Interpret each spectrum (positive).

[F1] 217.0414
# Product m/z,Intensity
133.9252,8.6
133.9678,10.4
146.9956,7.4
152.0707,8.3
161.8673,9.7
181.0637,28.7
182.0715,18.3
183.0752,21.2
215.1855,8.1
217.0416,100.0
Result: Likely formula C13H9ClO ([M+H]+, ion C13H10ClO+). Observed at 5.4 min.

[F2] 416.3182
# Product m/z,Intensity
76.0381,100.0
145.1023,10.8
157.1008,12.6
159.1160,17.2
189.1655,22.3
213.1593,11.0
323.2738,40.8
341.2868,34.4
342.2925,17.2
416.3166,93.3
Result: By mass alone: 159.1160 C12H15+, 157.1008 C12H13+. Observed at 5.4 min.

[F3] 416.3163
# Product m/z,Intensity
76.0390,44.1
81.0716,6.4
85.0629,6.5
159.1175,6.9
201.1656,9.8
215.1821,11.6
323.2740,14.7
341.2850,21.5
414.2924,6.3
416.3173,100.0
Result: Composition C26H42NO3+; not identified further. Observed at 5.4 min.

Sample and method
Species: Homo sapiens
Mass spectrometer: maXis 4G
Study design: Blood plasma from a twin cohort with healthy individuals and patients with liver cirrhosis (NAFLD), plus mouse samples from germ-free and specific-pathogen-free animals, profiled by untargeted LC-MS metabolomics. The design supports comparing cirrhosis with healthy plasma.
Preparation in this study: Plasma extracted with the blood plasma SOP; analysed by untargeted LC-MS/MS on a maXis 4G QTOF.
Material: blood plasma
Clinical group: liver cirrhosis
Title: Nobel twin study blood plasma
